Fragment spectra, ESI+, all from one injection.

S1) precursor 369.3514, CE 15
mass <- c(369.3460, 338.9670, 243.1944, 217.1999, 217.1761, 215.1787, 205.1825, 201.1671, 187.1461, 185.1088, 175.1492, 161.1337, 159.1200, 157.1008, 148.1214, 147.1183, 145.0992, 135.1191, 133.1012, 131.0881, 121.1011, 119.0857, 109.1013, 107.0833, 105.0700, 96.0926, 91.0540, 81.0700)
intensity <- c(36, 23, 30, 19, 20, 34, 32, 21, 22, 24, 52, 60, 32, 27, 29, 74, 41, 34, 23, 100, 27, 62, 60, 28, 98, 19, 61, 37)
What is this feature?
Tentative composition C27H45+. Observed at 10.7 min.

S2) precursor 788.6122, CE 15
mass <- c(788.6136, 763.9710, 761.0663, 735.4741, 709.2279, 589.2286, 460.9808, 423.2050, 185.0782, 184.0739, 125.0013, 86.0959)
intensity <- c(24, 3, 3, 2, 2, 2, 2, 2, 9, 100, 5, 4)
annotation <- c("C44H87NO8P+ (precursor)", NA, NA, NA, NA, NA, NA, NA, NA, "C5H15NO4P+", NA, "C5H12N+")
Identity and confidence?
Tentatively the lipid PC 36:1 (C44H86NO8P, [M+H]+). The call may need more than this one scan. The spectrum may be mixed. Observed at 10.7 min.

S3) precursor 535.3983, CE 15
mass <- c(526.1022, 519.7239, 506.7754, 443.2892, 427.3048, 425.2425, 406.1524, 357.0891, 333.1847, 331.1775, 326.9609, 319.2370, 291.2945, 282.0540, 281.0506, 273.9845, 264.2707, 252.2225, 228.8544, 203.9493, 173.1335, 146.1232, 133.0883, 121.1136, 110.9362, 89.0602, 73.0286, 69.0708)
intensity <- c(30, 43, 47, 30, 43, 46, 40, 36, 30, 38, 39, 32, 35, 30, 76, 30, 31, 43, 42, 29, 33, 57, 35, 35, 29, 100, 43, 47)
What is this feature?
No confident match or formula. Observed at 10.6 min.

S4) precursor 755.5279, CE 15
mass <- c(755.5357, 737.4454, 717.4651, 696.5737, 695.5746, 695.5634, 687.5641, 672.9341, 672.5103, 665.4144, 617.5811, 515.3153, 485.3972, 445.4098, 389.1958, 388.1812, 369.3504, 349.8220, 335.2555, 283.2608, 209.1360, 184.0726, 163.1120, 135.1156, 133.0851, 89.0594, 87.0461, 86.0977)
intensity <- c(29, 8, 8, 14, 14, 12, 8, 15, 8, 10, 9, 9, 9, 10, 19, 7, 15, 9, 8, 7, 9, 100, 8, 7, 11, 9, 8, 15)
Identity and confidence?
No confident match or formula. The spectrum may be mixed. Observed at 10.5 min.

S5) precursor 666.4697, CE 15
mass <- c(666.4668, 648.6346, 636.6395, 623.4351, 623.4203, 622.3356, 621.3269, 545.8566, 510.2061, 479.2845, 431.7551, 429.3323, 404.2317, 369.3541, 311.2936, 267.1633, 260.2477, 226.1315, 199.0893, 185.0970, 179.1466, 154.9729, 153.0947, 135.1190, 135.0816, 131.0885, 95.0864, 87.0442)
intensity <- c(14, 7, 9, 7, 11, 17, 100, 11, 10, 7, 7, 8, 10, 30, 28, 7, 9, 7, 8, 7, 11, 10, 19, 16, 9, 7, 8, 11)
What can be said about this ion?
Unassigned. The spectrum may be mixed. Observed at 10.7 min.

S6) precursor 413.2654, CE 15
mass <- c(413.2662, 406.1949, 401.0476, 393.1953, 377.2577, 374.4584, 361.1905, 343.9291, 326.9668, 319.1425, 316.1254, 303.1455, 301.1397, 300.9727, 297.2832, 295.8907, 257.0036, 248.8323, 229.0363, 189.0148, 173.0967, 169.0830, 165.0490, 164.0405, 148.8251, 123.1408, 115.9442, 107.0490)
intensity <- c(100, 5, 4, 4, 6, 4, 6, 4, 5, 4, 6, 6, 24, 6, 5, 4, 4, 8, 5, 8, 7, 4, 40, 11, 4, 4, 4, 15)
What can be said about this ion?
Tentative composition C24H38NaO4+. Observed at 10.8 min.

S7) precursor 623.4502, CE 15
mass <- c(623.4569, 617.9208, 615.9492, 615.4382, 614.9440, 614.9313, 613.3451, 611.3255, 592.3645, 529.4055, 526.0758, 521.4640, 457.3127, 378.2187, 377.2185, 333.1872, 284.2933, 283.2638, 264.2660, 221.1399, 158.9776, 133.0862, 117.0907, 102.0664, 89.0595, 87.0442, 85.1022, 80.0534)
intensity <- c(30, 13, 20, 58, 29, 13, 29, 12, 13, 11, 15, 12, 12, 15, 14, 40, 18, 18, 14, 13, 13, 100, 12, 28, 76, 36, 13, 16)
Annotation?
No confident match or formula. Observed at 10.6 min.

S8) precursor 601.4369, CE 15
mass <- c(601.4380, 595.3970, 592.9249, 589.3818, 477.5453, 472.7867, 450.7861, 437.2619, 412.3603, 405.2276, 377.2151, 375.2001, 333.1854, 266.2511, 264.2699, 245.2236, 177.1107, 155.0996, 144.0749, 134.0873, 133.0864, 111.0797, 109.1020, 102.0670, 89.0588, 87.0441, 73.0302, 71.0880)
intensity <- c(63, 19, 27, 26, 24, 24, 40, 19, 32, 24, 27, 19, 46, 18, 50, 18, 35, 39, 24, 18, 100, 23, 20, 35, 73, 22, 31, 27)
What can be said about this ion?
Unassigned. Observed at 10.6 min.

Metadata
MS platform: Waters SYNAPT G2-S
